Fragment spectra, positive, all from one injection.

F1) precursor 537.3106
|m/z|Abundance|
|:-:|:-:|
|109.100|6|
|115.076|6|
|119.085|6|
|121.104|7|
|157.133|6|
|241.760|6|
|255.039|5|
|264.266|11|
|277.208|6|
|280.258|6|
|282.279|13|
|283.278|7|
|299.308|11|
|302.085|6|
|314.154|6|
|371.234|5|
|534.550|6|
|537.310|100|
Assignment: Ion formula probably C33H42N2NaO3+. This ion alone may not settle the call. Retention 9.5 min.

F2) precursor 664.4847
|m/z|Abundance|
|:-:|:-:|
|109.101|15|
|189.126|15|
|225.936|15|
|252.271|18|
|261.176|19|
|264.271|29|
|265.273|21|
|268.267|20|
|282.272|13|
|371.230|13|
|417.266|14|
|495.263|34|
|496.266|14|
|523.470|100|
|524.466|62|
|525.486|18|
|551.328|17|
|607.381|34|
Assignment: Low-mass fragments fit 109.101 C8H13+. No confident formula. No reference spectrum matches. Retention 9.6 min.

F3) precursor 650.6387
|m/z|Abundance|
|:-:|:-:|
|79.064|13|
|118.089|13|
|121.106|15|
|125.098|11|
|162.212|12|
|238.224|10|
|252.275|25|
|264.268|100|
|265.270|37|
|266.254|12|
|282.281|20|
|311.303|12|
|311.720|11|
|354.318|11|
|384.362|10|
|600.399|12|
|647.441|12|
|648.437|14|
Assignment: Ion formula C42H84NO3+; adduct and structure open. This scan alone may not settle the call. Some main peaks are unassigned, so the spectrum may be mixed. Retention 9.7 min.

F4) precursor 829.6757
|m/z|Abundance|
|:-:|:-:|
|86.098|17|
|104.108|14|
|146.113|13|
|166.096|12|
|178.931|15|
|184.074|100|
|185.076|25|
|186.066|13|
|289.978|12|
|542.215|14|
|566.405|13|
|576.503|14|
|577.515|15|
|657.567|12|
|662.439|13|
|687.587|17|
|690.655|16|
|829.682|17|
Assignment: Ion formula probably C47H94N2O7P+. This scan alone may not settle the call. Retention 9.7 min.

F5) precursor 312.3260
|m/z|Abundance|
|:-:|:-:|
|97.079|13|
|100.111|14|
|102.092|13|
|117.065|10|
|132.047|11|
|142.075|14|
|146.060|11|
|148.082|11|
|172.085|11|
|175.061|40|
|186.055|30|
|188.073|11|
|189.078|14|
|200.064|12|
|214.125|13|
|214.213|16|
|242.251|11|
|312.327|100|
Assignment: Ion formula probably C20H42NO+. This scan alone may not settle the call. Some main peaks are unassigned, so the spectrum may be mixed. Retention 9.9 min.

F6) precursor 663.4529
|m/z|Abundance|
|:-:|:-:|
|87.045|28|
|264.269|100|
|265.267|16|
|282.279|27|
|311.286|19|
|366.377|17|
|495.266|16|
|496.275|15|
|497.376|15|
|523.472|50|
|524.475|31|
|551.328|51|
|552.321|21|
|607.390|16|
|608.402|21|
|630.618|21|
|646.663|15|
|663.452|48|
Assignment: Mass differences fit C4H8 to 607.390. Ion formula C42H64O4P+; adduct and structure open. This scan alone may not settle the call. Some main peaks are unassigned, so the spectrum may be mixed. Retention 9.9 min.

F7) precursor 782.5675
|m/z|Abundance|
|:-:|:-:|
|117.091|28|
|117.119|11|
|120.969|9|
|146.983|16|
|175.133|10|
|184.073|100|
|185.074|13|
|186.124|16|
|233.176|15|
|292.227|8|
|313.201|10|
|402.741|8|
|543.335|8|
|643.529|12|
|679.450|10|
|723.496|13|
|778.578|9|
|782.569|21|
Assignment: Mass differences fit C3H9N to 723.496. Peaks explained: 723.496 C41H72O8P+, 643.529 C41H71O5+, 233.176 C12H25O4+, 184.073 C5H15NO4P+, 146.983 C4H4O4P+, 117.091 C6H13O2+. Likely the lipid PC 36:4 (C44H80NO8P, [M+H]+). Retention 9.9 min.

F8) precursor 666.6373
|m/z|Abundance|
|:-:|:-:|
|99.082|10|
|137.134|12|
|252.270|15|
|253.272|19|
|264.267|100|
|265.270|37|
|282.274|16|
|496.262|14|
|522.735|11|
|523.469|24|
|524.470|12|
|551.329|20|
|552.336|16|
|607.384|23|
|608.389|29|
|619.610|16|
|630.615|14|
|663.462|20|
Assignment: Mass differences fit 2 H2O to 630.615. Likely the lipid Cer 42:1;O3 (C42H83NO4, [M+H]+). Some main peaks are unassigned, so the spectrum may be mixed. Retention 10.0 min.

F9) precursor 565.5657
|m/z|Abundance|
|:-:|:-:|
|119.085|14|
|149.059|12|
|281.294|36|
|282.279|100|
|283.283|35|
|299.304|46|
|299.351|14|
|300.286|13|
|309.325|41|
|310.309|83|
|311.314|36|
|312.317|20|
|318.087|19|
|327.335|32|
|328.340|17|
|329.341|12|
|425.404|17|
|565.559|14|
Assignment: Fragment formulas: 310.309 C20H40NO+, 299.304 C18H39N2O+, 282.279 C18H36NO+. Ion formula probably C36H73N2O2+. Retention 10.1 min.
Candidates for C36H72N2O2 [M+H]+, with the chance of each: N-[2-(hexadecanoylamino)ethyl]octadecanamide, CCCCCCCCCCCCCCCCCC(=O)NCCNC(=O)CCCCCCCCCCCCCCC 32%; N-[4-(hexadecanoylamino)butyl]hexadecanamide, CCCCCCCCCCCCCCCC(=O)NCCCCNC(=O)CCCCCCCCCCCCCCC 7%; not listed 61%

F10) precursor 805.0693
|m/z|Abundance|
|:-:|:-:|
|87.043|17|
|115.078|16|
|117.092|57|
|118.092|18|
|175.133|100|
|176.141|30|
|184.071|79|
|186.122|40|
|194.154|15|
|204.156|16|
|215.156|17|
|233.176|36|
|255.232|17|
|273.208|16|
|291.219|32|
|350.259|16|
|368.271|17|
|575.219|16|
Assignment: Low-mass fragments fit 117.092 C6H13O2+, 87.043 C4H7O2+. No confident formula. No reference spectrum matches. Retention 10.1 min.

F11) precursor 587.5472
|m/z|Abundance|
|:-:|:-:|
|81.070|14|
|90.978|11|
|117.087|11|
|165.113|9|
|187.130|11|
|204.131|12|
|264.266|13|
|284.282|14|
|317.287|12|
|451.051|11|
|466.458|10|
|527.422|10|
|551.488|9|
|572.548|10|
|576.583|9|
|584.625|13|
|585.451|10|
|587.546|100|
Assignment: Ion formula probably C36H72N2NaO2+. This ion alone may not settle the call. Retention 10.2 min.

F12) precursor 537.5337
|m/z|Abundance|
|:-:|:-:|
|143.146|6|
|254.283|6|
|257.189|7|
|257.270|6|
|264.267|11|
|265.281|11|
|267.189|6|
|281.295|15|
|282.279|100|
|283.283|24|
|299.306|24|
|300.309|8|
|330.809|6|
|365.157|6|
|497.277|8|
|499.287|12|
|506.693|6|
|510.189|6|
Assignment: Ion C34H69N2O2+, likely [M+H]+ of C34H68N2O2; structure open. This scan alone may not settle the call. Retention 10.3 min.
Candidates for C34H68N2O2 [M+H]+, with the chance of each: N-[2-(hexadecanoylamino)ethyl]hexadecanamide, CCCCCCCCCCCCCCCC(=O)NCCNC(=O)CCCCCCCCCCCCCCC 15%; 2-hexyl-N-[2-(2-hexyldecanoylamino)ethyl]decanamide, CCCCCCCCC(CCCCCC)C(=O)NCCNC(=O)C(CCCCCC)CCCCCCCC 3%; not listed 82%

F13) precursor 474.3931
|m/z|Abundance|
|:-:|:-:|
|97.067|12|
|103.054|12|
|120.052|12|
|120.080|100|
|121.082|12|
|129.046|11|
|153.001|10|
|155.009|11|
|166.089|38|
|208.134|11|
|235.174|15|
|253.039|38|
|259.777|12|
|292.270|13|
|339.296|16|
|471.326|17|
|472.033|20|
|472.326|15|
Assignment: Assigned ions: 208.134 C12H18NO2+, 120.080 C8H10N+, 103.054 C8H7+. Ion C30H52NO3+, likely [M+H]+ of C30H51NO3; structure open. Some main peaks are unassigned, so the spectrum may be mixed. Retention 10.4 min.

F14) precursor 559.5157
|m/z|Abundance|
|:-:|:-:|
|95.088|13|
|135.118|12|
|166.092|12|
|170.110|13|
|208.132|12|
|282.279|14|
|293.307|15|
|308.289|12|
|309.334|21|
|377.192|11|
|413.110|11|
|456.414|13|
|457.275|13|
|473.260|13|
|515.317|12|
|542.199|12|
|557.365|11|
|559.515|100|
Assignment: Ion formula C34H68N2NaO2+; adduct and structure open. This ion alone may not settle the call. Retention 10.4 min.

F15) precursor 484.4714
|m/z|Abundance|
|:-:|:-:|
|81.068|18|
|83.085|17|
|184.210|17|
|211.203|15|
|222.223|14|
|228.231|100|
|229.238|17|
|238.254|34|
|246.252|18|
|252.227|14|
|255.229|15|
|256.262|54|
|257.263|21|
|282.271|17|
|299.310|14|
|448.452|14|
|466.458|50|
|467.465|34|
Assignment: Mass differences fit H2O to 466.458, 2 H2O to 448.452. Main product ions: 466.458 C30H60NO2+, 256.262 C16H34NO+, 228.231 C14H30NO+. Ion C30H62NO3+, likely [M+H]+ of C30H61NO3; structure open. Some main peaks are unassigned, so the spectrum may be mixed. Retention 10.7 min.

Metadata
Source given for the study: Homo sapiens
MS platform: maXis
Preparation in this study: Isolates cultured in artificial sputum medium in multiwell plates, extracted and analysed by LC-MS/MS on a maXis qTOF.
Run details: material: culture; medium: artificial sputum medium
Project: CF Strains ASM Media
Tags: Cystic Fibrosis, isolates, pathogen
